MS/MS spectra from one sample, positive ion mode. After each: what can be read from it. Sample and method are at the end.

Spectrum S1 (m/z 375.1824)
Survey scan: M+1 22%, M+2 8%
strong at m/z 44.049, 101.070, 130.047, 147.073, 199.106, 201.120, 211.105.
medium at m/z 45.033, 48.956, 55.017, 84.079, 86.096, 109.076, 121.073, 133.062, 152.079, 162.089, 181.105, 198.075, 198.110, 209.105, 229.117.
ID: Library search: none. Formula: undetermined. Fragments with one fitting formula: 101.070 C4H9N2O+, 86.096 C5H12N+, 84.079 C5H10N+, 55.017 C3H3O+, 45.033 C2H5O+, 44.049 C2H6N+. RT 5.2 min. Collision energy 20.

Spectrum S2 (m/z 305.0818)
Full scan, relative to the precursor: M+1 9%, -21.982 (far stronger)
strong at m/z 42.034 [C2H4N+], 55.053 [C4H7+], 56.048 [C3H6N+], 57.033 [C3H5O+], 68.048, 70.064 [C4H8N+], 101.056, 124.039 [C6H6NO2+], 170.057, 173.041, 186.023, 187.069, 189.055, 221.130, 223.102, 243.038 [C10H8N2NaO4+ (loss of CH6N2O)], 261.121.
medium at m/z 43.018 [C2H3O+], 140.078, 153.052, 172.072, 177.047 [C3H10N2NaO5+].
ID: Likely formula C11H14N4O5 ([M+Na]+, ion C11H14N4NaO5+). Another ion of the same compound would help confirm this. Confidence 0.82. RT 5.2 min. Collision energy 20.

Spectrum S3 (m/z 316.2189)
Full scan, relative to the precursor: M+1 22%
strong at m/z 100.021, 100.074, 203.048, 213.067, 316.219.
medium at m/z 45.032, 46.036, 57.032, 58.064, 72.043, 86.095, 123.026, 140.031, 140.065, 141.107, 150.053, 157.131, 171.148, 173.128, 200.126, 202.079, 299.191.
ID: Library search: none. Formula: undetermined. Mass differences fit NH3 to 299.191. Fragments with one fitting formula: 86.095 C5H12N+, 72.043 C3H6NO+, 58.064 C3H8N+, 57.032 C3H5O+, 45.032 C2H5O+. RT 5.2 min. Collision energy 20.

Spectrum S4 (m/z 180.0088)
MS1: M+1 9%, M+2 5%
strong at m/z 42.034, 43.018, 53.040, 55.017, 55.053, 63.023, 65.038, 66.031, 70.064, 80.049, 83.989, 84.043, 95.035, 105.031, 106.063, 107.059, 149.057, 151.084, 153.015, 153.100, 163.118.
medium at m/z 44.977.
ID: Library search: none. Formula: undetermined. Fragments with one fitting formula: 55.017 C3H3O+, 43.018 C2H3O+, 42.034 C2H4N+. RT 5.2 min. Collision energy 20.

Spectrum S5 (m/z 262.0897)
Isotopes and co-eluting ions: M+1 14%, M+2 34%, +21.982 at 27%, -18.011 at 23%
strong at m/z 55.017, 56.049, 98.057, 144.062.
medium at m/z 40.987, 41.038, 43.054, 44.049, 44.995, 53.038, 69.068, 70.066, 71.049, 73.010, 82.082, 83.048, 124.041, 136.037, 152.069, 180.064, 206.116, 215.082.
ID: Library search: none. Formula: undetermined. Fragments with one fitting formula: 70.066 C4H8N+, 56.049 C3H6N+, 55.017 C3H3O+, 44.049 C2H6N+, 43.054 C3H7+, 41.038 C3H5+. RT 5.2 min. Collision energy 20.

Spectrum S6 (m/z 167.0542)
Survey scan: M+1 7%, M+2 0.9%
strong at m/z 55.029 [C2H3N2+], 110.033 [C4H4N3O+ (loss of C2H3NO)], 167.054 [C6H7N4O2+ precursor].
medium at m/z 82.039 [C3H4N3+ (loss of C3H3NO2)].
weak at m/z 111.041, 136.011, 149.045.
ID: [M+H]+ of C6H6N4O2; best candidate, uncertain: 1-Methylxanthine, Cn1c(=O)[nH]c2nc[nH]c2c1=O. Likely class: Imidazopyrimidines. Confidence 0.67. RT 5.2 min. Collision energy 20.
Chance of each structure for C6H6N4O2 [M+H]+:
1-Methylxanthine, Cn1c(=O)[nH]c2nc[nH]c2c1=O, p=67%
other, p=33%

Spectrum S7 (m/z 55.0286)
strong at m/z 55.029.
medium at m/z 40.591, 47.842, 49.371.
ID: Composition C2H3N2+; not identified further. Possibly formed in the source. RT 5.2 min. Collision energy 20.

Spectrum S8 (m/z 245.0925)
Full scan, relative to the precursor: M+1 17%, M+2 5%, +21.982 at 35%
strong at m/z 70.064 [C4H8N+], 181.095 [C9H13N2O2+ (loss of CH4OS)].
medium at m/z 41.038 [C3H5+], 55.017 [C3H3O+], 56.048 [C3H6N+], 56.066, 61.010 [C2H5S+], 63.007 [CH3O3+], 69.069 [C5H9+], 71.068, 72.080 [C4H10N+], 85.028 [C4H5O2+], 125.069 [C6H9N2O+], 141.102 [C7H13N2O+], 182.098.
weak at m/z 42.033 [C2H4N+], 42.041, 44.049 [C2H6N+], 82.066 [C5H8N+], 97.076 [C5H9N2+], 112.075 [C6H10NO+], 144.068.
ID: Ion formula probably C10H17N2O3S+. A better scan would help confirm this. Confidence 0.78. RT 5.2 min. Collision energy 20.
Chance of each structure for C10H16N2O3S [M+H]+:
Cyclo(L-Pro-OMet), C[S+]([O-])CCC1NC(=O)C2CCCN2C1=O, p=21%
CS(=O)CCN1CC(=O)N2CCCC2C1=O, p=3%
other, p=76%

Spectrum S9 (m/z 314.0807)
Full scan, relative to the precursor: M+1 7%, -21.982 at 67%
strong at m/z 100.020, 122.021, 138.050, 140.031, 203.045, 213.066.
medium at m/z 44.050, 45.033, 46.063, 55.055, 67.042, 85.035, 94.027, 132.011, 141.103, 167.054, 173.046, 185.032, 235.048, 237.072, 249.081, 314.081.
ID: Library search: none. Formula: undetermined. Mass differences fit C6H8O6 to 138.050. Fragments with one fitting formula: 141.103 C7H13N2O+, 55.055 C4H7+, 46.063 C2H8N+, 45.033 C2H5O+, 44.050 C2H6N+. RT 5.2 min. Collision energy 20.

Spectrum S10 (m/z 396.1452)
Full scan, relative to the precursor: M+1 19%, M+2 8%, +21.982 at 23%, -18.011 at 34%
strong at m/z 220.115 [C9H18NO5+].
medium at m/z 43.017 [C2H3O+], 45.033 [C2H5O+], 55.018 [C3H3O+], 57.069 [C4H9+], 70.065 [C4H8N+], 90.054 [C3H8NO2+], 113.021, 124.073, 139.037 [C7H7O3+], 141.016 [C6H5O4+], 160.095 [C7H14NO3+], 184.093, 202.106 [C9H16NO4+], 219.082, 220.058, 221.120, 222.110 [C12H16NO3+], 231.045, 232.049, 360.122, 378.133 [C15H24NO10+ (loss of H2O)].
ID: Ion formula probably C15H26NO11+. A better scan would help confirm this. Confidence 0.79. RT 5.2 min. Collision energy 20.

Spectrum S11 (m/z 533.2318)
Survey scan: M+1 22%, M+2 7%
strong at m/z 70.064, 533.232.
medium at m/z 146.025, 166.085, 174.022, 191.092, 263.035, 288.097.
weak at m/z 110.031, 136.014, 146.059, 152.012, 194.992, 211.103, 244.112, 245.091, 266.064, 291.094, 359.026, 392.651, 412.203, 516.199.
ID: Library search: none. Tentative formulas, best first: C23H37N2O12+ (92% of fragment height). Fragments with one fitting formula: 70.064 C4H8N+. RT 5.2 min. Collision energy 20.

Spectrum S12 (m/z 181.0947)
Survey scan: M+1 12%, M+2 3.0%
strong at m/z 70.064 [C4H8N+], 181.096 [C9H13N2O2+ precursor].
medium at m/z 41.038 [C3H5+], 42.033 [C2H4N+], 43.054 [C3H7+], 44.057, 50.015, 53.039 [C4H5+], 54.033 [C3H4N+], 63.020, 74.023 [C2H4NO2+], 77.038 [C6H5+], 80.048 [C5H6N+], 84.045 [C4H6NO+ (loss of C5H7NO)], 107.062, 123.090 [C7H11N2+ (loss of C2H2O2)], 125.071 [C6H9N2O+ (loss of C3H4O)], 135.090 [C8H11N2+ (loss of CH2O2)], 139.086 [C7H11N2O+ (loss of C2H2O)], 151.062, 153.040, 153.101 [C8H13N2O+ (loss of CO)].
ID: Ion formula probably C9H13N2O2+. A better scan would help confirm this. Confidence 0.78. RT 5.2 min. Collision energy 20.

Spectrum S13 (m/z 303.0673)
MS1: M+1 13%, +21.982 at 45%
strong at m/z 127.037 [C6H7O3+].
medium at m/z 43.018 [C2H3O+], 45.034 [C2H5O+], 53.038 [C4H5+], 60.080, 73.027 [C3H5O2+], 85.027 [C4H5O2+].
weak at m/z 55.017, 57.032, 71.048 [C4H7O+], 109.026, 128.041.
ID: Likely formula C12H14O9 ([M+H]+, ion C12H15O9+). Likely class: Organooxygen compounds. A better scan would help confirm this. Confidence 0.91. RT 5.2 min. Collision energy 20.

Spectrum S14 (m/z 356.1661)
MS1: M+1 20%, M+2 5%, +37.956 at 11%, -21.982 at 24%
strong at m/z 60.080 [C3H10N+], 85.027 [C4H5O2+], 153.053 [C8H9O3+], 180.064 [C9H10NO3+], 356.166 [C17H26NO7+ precursor].
medium at m/z 41.038 [C3H5+], 44.048 [C2H6N+], 56.048 [C3H6N+], 57.053, 58.065 [C3H8N+], 71.032, 75.013, 84.043 [C4H6NO+], 120.042, 136.075 [C8H10NO+], 145.047 [C6H9O4+], 148.038 [C8H6NO2+], 165.052 [C9H9O3+], 167.054 [C5H11O6+], 182.081 [C9H12NO3+], 183.085 [C6H15O6+], 204.121 [C9H18NO4+].
ID: Ion formula probably C17H26NO7+. A better scan would help confirm this. Confidence 0.74. RT 5.2 min. Collision energy 20.

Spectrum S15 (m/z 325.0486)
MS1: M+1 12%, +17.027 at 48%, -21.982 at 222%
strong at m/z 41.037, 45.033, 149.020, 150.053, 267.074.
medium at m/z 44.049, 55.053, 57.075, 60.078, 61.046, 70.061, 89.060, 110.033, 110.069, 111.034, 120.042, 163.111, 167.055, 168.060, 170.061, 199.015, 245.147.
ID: Composition C12H14NaO9+; not identified further. Another ion of the same compound would help confirm this. RT 5.3 min. Collision energy 20.

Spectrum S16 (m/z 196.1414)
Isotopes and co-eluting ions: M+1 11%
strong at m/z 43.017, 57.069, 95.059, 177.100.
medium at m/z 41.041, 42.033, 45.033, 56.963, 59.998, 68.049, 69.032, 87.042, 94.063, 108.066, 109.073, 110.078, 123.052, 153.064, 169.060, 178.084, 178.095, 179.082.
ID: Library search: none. Formula: undetermined. Fragments with one fitting formula: 57.069 C4H9+, 45.033 C2H5O+, 43.017 C2H3O+, 42.033 C2H4N+. RT 5.3 min. Collision energy 20.

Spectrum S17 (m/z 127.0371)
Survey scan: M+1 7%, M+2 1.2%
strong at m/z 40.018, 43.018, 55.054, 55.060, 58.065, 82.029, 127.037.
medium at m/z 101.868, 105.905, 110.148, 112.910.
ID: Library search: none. Formula: undetermined. Fragments with one fitting formula: 55.054 C4H7+, 43.018 C2H3O+. RT 5.3 min. Collision energy 20.

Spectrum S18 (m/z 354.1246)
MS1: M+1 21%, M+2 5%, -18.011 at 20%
strong at m/z 119.048 [C8H7O+], 123.043 [C7H7O2+], 136.074 [C8H10NO+], 165.051 [C4H9N2O5+], 182.079 [C9H12NO3+].
medium at m/z 56.048 [C3H6N+], 60.080 [C3H10N+], 70.028 [C3H4NO+], 93.032 [C6H5O+], 120.045 [C7H6NO+], 128.033 [C5H6NO3+], 137.077, 145.048 [C6H9O4+], 176.070 [C10H10NO2+], 177.100 [C10H13N2O+], 180.062, 180.099, 183.083, 193.093, 239.102 [C11H15N2O4+], 290.109, 291.117.
ID: Likely formula C15H19N3O7 ([M+H]+, ion C15H20N3O7+). A better scan would help confirm this. Confidence 0.86. RT 5.3 min. Collision energy 20.
Chance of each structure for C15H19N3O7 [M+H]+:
Asp-Gly-Tyr, NC(CC(=O)O)C(=O)NCC(=O)NC(Cc1ccc(O)cc1)C(=O)O, p=47%
Gly-Asp-Tyr, NCC(=O)NC(CC(=O)O)C(=O)NC(Cc1ccc(O)cc1)C(=O)O, p=3%
other, p=50%

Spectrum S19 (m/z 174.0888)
strong at m/z 174.090 [C11H12NO+ precursor].
medium at m/z 40.031, 41.038 [C3H5+], 42.038, 43.055 [C3H7+], 51.026, 52.046, 53.039 [C4H5+], 55.041, 70.064 [C4H8N+], 81.033 [C5H5O+ (loss of C6H7N)], 85.027, 91.052 [C7H7+ (loss of C4H5NO)], 107.071, 117.056, 130.062, 132.052, 144.079 [C10H10N+ (loss of CH2O)], 146.096 [C10H12N+ (loss of CO)], 160.060.
weak at m/z 125.049, 133.064 [C9H9O+ (loss of C2H3N)].
ID: Ion formula probably C11H12NO+. This spectrum alone may not be enough to confirm it. Confidence 0.72. RT 5.3 min. Collision energy 20.

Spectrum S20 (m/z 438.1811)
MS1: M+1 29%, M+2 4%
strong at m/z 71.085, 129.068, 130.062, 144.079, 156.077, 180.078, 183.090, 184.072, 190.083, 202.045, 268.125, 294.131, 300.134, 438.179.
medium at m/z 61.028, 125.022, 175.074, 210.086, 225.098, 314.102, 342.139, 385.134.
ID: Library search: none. Formula: undetermined. Fragments with one fitting formula: 71.085 C5H11+, 61.028 C2H5O2+. RT 5.3 min. Collision energy 20.

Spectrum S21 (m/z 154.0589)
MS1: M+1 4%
strong at m/z 43.017 [C2H3O+], 53.038 [C4H5+], 67.043, 69.034 [C4H5O+ (loss of C2H3N3O)], 70.047, 112.051 [C4H6N3O+ (loss of C2H2O)], 113.016, 125.023.
medium at m/z 41.918, 48.908, 110.879, 135.830.
ID: Ion formula probably C6H8N3O2+. A better scan would help confirm this. Confidence 0.73. RT 5.3 min. Collision energy 20.

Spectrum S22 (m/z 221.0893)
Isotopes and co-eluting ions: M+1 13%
strong at m/z 42.033 [C2H4N+], 51.022 [C4H3+], 53.038 [C4H5+], 132.043, 158.058 [C8H9NNaO+ (loss of CH5NO2)].
medium at m/z 43.016 [C2H3O+], 58.994, 60.986, 61.040, 67.027, 76.021, 94.064 [C6H8N+], 103.053 [C8H7+], 107.048, 124.072 [C5H11NNaO+ (loss of C4H3NO2)], 130.064, 131.067, 133.046, 136.072 [C6H11NNaO+ (loss of C3H3NO2)], 202.048, 204.005, 204.092.
ID: Ion formula probably C9H14N2NaO3+. Another ion of the same compound would help confirm this. Confidence 0.59. RT 5.3 min. Collision energy 20.

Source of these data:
Sample origin: Homo sapiens
MS platform: Bruker TIMS tof MS
Material: urine
Extract: FASP filtrate
Sample: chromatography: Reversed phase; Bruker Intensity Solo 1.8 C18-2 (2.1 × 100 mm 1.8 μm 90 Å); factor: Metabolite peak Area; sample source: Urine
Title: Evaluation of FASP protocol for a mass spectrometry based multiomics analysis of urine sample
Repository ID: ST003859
